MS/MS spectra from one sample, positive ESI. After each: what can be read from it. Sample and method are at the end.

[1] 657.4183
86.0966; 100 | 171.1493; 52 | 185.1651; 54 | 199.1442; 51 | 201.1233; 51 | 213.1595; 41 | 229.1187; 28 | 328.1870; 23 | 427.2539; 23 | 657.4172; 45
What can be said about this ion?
Likely formula C31H56N6O9 ([M+H]+, ion C31H57N6O9+). Retention time: 4.1 min.
Chance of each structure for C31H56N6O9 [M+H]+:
- 0.11 CCCC(NC(=O)C(N)C(C)CC)C(=O)NC(C(=O)NC(CC(=O)O)C(=O)NC(CC(C)C)C(=O)NC(C(=O)O)C(C)C)C(C)C (in silico)
- 0.10 CCC(C)C(NC(=O)C(C)NC(=O)C(CC(C)C)NC(=O)C(CC(C)C)NC(=O)C(CC(=O)O)NC(=O)C(N)CC(C)C)C(=O)O
- 0.79 none of these
Peak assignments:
- 657.4172 = precursor
- 328.1870 = C15H26N3O5+
- 213.1595 = C11H21N2O2+
- 201.1233 = C9H17N2O3+
- 199.1442 = C10H19N2O2+
- 185.1651 = C10H21N2O+
- 171.1493 = C9H19N2O+
- 86.0966 = C5H12N+

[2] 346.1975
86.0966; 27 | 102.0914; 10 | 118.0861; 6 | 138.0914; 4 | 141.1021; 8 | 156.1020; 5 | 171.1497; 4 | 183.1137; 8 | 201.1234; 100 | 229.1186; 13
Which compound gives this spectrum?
Likely formula C15H27N3O6 ([M+H]+, ion C15H28N3O6+). Retention time: 2.5 min.
Chance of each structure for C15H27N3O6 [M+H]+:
- 0.15 Asp-Ile-Val, CCC(C)C(NC(=O)C(N)CC(=O)O)C(=O)NC(C(=O)O)C(C)C
- 0.12 Asp-Leu-Val, CC(C)CC(NC(=O)C(N)CC(=O)O)C(=O)NC(C(=O)O)C(C)C
- 0.73 none of these
Peak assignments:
- 229.1186 = C10H17N2O4+
- 201.1234 = C9H17N2O3+
- 183.1137 = C9H15N2O2+
- 171.1497 = C9H19N2O+
- 156.1020 = C8H14NO2+
- 141.1021 = C7H13N2O+
- 118.0861 = C5H12NO2+
- 102.0914 = C5H12NO+
- 86.0966 = C5H12N+

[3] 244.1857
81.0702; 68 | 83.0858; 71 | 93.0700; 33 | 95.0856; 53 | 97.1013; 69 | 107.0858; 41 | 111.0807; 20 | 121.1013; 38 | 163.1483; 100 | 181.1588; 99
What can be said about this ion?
Fragments with one fitting formula: 97.1013 C7H13+, 95.0856 C7H11+, 83.0858 C6H11+, 81.0702 C6H9+. Retention time: 5.8 min.

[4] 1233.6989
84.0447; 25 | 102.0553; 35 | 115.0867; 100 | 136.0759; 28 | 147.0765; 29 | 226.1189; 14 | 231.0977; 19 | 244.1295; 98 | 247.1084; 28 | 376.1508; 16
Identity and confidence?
Fragments with one fitting formula: 147.0765 C5H11N2O3+, 115.0867 C5H11N2O+, 102.0553 C4H8NO2+, 84.0447 C4H6NO+. Commonly read as 84.0447 (glutamate or glutamine fragment), though other structures fit. Retention time: 4.6 min.

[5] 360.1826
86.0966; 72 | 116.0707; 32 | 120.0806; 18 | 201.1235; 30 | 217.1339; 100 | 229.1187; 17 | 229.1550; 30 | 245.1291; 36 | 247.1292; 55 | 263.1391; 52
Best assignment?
Fragments with one fitting formula: 120.0806 C8H10N+, 116.0707 C5H10NO2+, 86.0966 C5H12N+. Commonly read as 120.0806 (phenylalanine immonium), 86.0966 (leucine or isoleucine immonium), though other structures fit. Retention time: 2.1 min.

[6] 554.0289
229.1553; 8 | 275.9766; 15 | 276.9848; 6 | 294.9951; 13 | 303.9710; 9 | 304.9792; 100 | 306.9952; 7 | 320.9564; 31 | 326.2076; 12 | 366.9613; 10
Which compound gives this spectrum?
Likely inorganic or metal-containing ion. Retention time: 2.6 min.

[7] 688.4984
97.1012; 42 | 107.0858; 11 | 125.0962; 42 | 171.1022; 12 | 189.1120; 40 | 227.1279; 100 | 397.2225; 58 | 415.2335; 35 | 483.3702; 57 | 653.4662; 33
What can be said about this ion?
Tentative composition C37H70NO10+. Retention time: 5.9 min.
Peak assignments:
- 653.4662 = C37H65O9+ (loss of H2O + NH3)
- 483.3702 = C28H51O6+
- 415.2335 = C21H35O8+
- 227.1279 = C12H19O4+
- 189.1120 = C9H17O4+
- 171.1022 = C9H15O3+
- 125.0962 = C8H13O+
- 107.0858 = C8H11+
- 97.1012 = C7H13+

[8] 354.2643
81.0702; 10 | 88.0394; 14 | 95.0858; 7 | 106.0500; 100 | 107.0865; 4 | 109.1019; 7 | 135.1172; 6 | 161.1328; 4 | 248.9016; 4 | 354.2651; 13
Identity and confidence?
Likely formula C20H35NO4 ([M+H]+, ion C20H36NO4+). Likely class: Carboxylic acids and derivatives. Retention time: 4.5 min.
Peak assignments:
- 354.2651 = precursor
- 161.1328 = C12H17+
- 135.1172 = C10H15+
- 109.1019 = C8H13+
- 106.0500 = C3H8NO3+
- 95.0858 = C7H11+
- 88.0394 = C3H6NO2+
- 81.0702 = C6H9+

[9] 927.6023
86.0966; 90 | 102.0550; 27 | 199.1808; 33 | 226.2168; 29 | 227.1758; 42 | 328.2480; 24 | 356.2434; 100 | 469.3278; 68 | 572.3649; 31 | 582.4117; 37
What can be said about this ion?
Likely formula C46H82N6O13 ([M+H]+, ion C46H83N6O13+). Retention time: 5.3 min.
Peak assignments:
- 582.4117 = C31H56N3O7+
- 227.1758 = C12H23N2O2+
- 226.2168 = C14H28NO+
- 199.1808 = C11H23N2O+
- 102.0550 = C4H8NO2+
- 86.0966 = C5H12N+

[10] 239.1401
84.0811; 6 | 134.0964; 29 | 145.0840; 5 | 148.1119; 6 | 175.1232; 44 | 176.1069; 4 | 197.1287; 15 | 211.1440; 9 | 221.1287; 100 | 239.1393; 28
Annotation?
Tentative composition C12H19N2O3+. Likely class: Carboxylic acids and derivatives. May be an in-source fragment. Retention time: 2.0 min.
Peak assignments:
- 239.1393 = precursor
- 221.1287 = C12H17N2O2+ (loss of H2O)
- 211.1440 = C11H19N2O2+ (loss of CO)
- 197.1287 = C10H17N2O2+ (loss of C2H2O)
- 176.1069 = C11H14NO+ (loss of CH5NO2)
- 175.1232 = C11H15N2+ (loss of CH2O2 + H2O)
- 148.1119 = C10H14N+ (loss of C2H5NO3)
- 134.0964 = C9H12N+
- 84.0811 = C5H10N+

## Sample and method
Organism: Bacillus subtilis
Acquired on: Q Exactive
Preparation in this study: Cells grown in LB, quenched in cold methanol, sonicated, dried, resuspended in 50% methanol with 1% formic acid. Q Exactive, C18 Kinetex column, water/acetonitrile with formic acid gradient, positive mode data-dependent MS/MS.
Project: Bacillus-Fungus interaction IV
Tags: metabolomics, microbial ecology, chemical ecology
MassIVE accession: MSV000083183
